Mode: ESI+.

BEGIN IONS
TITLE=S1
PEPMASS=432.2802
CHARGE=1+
89.0593 81 C4H9O2+
107.0699 9 C4H11O3+
131.0697 5 C6H11O3+
133.0855 100 C6H13O3+
151.0954 6 C6H15O4+
177.1119 23 C8H17O4+
370.1716 5
386.1237 4
386.1651 6
387.1553 5
414.1576 16
415.2494 5
END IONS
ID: Likely Nonaethylene glycol, OCCOCCOCCOCCOCCOCCOCCOCCOCCO (C18H38O10, [M+NH4]+). Likely class: Organooxygen compounds. (p = 0.85). tR 209 s.
Structure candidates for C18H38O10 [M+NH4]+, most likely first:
Nonaethylene glycol, OCCOCCOCCOCCOCCOCCOCCOCCOCCO 0.85
none of these 0.15

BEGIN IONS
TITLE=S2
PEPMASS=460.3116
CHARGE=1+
86.0963 3
87.0433 5 C4H7O2+
89.0592 79 C4H9O2+
107.0696 7 C4H11O3+
130.0854 2
131.0697 4
133.0854 100 C6H13O3+
151.0955 3
177.1114 28 C8H17O4+
221.1384 4
283.1747 4
327.2001 4
396.1458 2
414.1600 3
415.2519 7 C18H39O10+
442.1517 5
442.1954 4
443.1393 3
END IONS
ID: [M+NH4]+ of C20H42O10; best candidate, uncertain: PEG-10EO, CCOCCOCCOCCOCCOCCOCCOCCOCCOCCO. Likely class: Organooxygen compounds. (p = 0.53). tR 209 s.
Structure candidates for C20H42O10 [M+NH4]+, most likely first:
PEG-10EO, CCOCCOCCOCCOCCOCCOCCOCCOCCOCCO 0.53
none of these 0.47

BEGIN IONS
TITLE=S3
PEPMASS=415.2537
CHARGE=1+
87.0434 6 C4H7O2+
89.0592 100 C4H9O2+
107.0701 7 C4H11O3+
133.0854 85 C6H13O3+
177.1113 10 C8H17O4+
295.1335 3
309.1126 3
323.1287 5
334.1351 3
352.1445 3
369.1382 5
369.1723 5
379.1576 3
387.1144 4
387.1536 5
397.0977 4
397.1316 10
397.1775 7
END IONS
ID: [M+H]+ of C18H38O10; best candidate, uncertain: Nonaethylene glycol, OCCOCCOCCOCCOCCOCCOCCOCCOCCO. Likely class: Organooxygen compounds. (p = 0.59). tR 210 s.
Structure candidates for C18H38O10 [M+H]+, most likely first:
Nonaethylene glycol, OCCOCCOCCOCCOCCOCCOCCOCCOCCO 0.59
none of these 0.41

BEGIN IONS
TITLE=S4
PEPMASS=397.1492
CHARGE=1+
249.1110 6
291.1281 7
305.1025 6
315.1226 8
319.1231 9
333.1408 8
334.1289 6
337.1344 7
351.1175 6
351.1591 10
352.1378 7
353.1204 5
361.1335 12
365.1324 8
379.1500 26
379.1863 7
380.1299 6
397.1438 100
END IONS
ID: No formula scored well. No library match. tR 217 s.

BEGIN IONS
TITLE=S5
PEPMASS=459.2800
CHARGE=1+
73.0643 2
87.0436 7 C4H7O2+
89.0592 100 C4H9O2+
90.0625 4
107.0697 8 C4H11O3+
117.0908 1
130.0858 2
131.0696 3
133.0855 80 C6H13O3+
134.0887 4
149.1175 2
151.0963 2
175.0965 2
177.1118 12 C8H17O4+
184.0737 1
441.1638 2
442.1479 2
442.1939 2
END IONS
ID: Likely decaethylene glycol, OCCOCCOCCOCCOCCOCCOCCOCCOCCOCCO (C20H42O11, [M+H]+). (p = 0.71). tR 220 s.
Structure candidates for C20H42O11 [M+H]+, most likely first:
decaethylene glycol, OCCOCCOCCOCCOCCOCCOCCOCCOCCOCCO 0.71
none of these 0.29

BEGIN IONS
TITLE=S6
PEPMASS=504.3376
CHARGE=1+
86.0957 4
87.0435 12 C4H7O2+
89.0592 85 C4H9O2+
103.0385 8 C4H7O3+
107.0698 10 C4H11O3+
130.0854 4
131.0698 7 C6H11O3+
133.0853 100 C6H13O3+
177.1113 23 C8H17O4+
180.0653 5 C9H10NO3+
186.1885 4
430.1517 4
444.1590 4
458.1864 7
468.1671 4
472.1682 4
486.1338 9
486.1887 22
END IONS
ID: [M+NH4]+ of C22H46O11; best candidate, uncertain: CCOCCOCCOCCOCCOCCOCCOCCOCCOCCOCCO. Likely class: Organooxygen compounds. (p = 0.60). tR 222 s.
Structure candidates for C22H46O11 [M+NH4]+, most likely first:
CCOCCOCCOCCOCCOCCOCCOCCOCCOCCOCCO 0.60
OCCOCCOCCOCCOCCCCOCCOCCOCCOCCOCCO 0.03
none of these 0.37

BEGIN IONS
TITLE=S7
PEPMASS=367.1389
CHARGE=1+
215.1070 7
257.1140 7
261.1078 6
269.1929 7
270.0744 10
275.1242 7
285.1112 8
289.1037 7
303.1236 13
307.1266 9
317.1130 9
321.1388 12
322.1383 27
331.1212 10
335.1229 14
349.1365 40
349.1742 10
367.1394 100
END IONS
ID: Ion formula probably C18H23O8+. tR 226 s.

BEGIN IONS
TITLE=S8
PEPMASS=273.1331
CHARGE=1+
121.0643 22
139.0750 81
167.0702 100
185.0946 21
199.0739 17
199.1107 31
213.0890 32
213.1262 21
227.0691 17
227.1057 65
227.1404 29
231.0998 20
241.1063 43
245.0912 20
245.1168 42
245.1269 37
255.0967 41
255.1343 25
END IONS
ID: Composition C13H21O6+; not identified further. A better scan would help confirm this. tR 236 s.

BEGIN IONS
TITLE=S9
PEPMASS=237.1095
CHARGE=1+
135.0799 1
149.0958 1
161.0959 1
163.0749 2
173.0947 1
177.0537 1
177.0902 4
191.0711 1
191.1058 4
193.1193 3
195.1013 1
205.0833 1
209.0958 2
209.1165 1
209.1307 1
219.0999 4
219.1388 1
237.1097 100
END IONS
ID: Ion formula probably C11H18NaO4+. tR 252 s.

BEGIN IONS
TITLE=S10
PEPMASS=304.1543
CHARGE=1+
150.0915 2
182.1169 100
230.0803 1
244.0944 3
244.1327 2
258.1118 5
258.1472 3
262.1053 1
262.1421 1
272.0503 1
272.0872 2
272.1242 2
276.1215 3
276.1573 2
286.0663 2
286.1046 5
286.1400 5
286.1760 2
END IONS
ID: Tentative formulas, best first: C17H22NO4+ 0.95. The first would be C17H21NO4 as [M+H]+. Assuming C17H22NO4+: assigned ions: 258.1118 C15H16NO3+, 182.1169 C10H16NO2+. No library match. tR 254 s.

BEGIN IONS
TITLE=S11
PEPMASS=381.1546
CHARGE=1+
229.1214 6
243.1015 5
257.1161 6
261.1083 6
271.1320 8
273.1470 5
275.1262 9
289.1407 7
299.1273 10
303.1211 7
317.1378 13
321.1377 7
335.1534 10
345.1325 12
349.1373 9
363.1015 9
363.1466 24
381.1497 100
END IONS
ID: Neutral losses: 2 H2O to 345.1325, CH2O2 + H2O to 317.1378. No formula scored well. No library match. tR 255 s.

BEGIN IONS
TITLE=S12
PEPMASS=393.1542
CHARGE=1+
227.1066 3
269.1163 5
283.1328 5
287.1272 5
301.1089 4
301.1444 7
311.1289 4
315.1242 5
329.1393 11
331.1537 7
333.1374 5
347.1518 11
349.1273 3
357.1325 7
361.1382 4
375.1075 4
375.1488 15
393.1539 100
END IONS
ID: Composition C20H25O8+; not identified further. A better scan would help confirm this. tR 255 s.

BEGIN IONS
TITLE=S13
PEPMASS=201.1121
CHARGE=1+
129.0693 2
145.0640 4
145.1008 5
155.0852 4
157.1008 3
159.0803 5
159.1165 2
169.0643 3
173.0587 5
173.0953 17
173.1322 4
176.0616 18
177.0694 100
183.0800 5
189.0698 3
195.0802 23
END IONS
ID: Ion formula probably C10H17O4+. Possibly formed in the source. tR 258 s.

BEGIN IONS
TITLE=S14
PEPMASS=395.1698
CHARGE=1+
143.1176 8
257.1154 7 C16H17O3+
275.1267 8 C16H19O4+
285.1113 8 C17H17O4+
285.1457 9
289.1417 10 C17H21O4+
303.1212 11 C17H19O5+
313.1412 9 C19H21O4+
317.1381 9
331.1158 11 C18H19O6+
331.1524 16 C19H23O5+
349.1268 14 C18H21O7+
349.1693 8
351.1407 9
359.1482 16 C20H23O6+
377.1117 13
377.1666 24
395.1704 100 C20H27O8+ (precursor)
END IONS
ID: Likely formula C20H26O8 ([M+H]+, ion C20H27O8+). (p = 0.93). tR 262 s.

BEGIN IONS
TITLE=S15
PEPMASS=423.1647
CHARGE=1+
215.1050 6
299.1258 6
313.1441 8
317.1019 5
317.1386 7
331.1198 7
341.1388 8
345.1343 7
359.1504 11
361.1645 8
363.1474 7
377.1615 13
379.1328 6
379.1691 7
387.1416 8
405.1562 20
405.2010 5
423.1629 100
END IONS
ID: Composition C21H27O9+; not identified further. A better scan would help confirm this. tR 262 s.

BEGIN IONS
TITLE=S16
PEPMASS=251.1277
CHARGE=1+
149.0592 1 C9H9O2+
177.0906 1 C11H13O2+
187.1109 1 C13H15O+
191.0689 1 C11H11O3+
191.1059 1 C12H15O2+
195.1171 1
205.0842 1 C12H13O3+
205.1211 3 C13H17O2+
215.1064 1 C14H15O2+
223.0785 1
223.1119 2
223.1328 1 C13H19O3+
225.0536 1
233.0813 1
233.0954 1
233.1153 4 C14H17O3+
234.1492 1
251.1260 100 C14H19O4+ (precursor)
END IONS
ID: Likely formula C14H18O4 ([M+H]+, ion C14H19O4+). (p = 0.89). tR 265 s.

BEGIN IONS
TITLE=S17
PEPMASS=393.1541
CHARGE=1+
269.1157 6 C17H17O3+
273.1110 5 C16H17O4+
283.1316 6 C18H19O3+
287.1268 6 C17H19O4+
301.1071 5
301.1425 9 C18H21O4+
311.1265 8 C19H19O4+
315.0937 6
315.1254 6
329.1375 14 C19H21O5+
331.1490 6
347.1488 14
349.1288 5
357.1010 17
375.1078 18
375.1544 13
375.1925 5
393.1514 100 C20H25O8+ (precursor)
END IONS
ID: Likely formula C20H24O8 ([M+H]+, ion C20H25O8+). A better scan would help confirm this. (p = 0.88). tR 266 s.

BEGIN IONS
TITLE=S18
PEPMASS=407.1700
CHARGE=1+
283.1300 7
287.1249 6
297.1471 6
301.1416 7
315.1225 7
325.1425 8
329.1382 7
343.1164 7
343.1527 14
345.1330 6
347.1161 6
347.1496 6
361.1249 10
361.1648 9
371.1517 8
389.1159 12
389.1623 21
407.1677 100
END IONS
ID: Likely formula C21H26O8 ([M+H]+, ion C21H27O8+). tR 269 s.

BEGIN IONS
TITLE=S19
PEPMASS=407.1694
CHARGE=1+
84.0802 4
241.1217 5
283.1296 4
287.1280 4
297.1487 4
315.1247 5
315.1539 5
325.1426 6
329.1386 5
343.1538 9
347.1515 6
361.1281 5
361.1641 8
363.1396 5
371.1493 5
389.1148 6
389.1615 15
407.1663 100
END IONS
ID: Low-mass fragments fit 84.0802 C5H10N+. Commonly read as 84.0802 (lysine or pipecolate immonium), though other structures fit. No formula scored well. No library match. tR 273 s.

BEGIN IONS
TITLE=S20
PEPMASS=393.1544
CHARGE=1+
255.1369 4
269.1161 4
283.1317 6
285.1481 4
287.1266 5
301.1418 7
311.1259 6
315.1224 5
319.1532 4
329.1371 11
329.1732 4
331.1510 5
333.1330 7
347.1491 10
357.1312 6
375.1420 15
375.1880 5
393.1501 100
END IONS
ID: Neutral losses: H2O to 375.1420, 2 H2O to 357.1312, C2H4O2 to 333.1330, CH2O2 + H2O to 329.1371. No formula scored well. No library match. tR 278 s.

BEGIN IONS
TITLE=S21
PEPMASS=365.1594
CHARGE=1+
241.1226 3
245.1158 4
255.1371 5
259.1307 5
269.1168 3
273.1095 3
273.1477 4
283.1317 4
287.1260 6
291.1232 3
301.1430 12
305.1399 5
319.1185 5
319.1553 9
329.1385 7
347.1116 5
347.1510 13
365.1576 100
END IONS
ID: Likely formula C19H24O7 ([M+H]+, ion C19H25O7+). tR 278 s.

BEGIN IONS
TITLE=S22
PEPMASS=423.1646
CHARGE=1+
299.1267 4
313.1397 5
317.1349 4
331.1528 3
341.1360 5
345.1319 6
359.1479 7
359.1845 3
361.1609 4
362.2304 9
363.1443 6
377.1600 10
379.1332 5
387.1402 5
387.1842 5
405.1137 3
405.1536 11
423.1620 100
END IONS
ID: Composition C21H27O9+; not identified further. tR 283 s.

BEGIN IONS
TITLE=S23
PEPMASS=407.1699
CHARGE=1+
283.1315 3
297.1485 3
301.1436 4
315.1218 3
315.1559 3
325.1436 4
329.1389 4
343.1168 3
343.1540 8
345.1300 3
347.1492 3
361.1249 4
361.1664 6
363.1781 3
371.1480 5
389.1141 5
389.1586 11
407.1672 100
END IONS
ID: Likely formula C21H26O8 ([M+H]+, ion C21H27O8+). tR 283 s.

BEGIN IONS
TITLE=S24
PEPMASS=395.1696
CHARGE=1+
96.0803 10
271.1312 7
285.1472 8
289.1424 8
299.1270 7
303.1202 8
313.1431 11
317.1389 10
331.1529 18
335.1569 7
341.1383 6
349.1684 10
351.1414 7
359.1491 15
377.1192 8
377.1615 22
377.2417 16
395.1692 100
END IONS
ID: Composition C20H27O8+; not identified further. tR 284 s.

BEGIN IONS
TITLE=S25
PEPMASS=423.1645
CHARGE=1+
133.0851 4 C6H13O3+
299.1265 6 C18H19O4+
303.1214 4 C17H19O5+
313.1415 4 C19H21O4+
317.1372 5 C18H21O5+
331.1138 4
331.1519 5 C19H23O5+
341.1360 4 C20H21O5+
345.1296 5
359.1487 8
363.1440 5
377.1608 7
379.1319 5
379.1723 4
387.1353 4
391.1360 4 C20H23O8+
405.1513 12
423.1617 100 C21H27O9+ (precursor)
END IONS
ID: Likely formula C21H26O9 ([M+H]+, ion C21H27O9+). (p = 0.78). tR 284 s.

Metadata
Source given for the study: environmental samples
MS platform: LTQ Orbitrap Elite
Sample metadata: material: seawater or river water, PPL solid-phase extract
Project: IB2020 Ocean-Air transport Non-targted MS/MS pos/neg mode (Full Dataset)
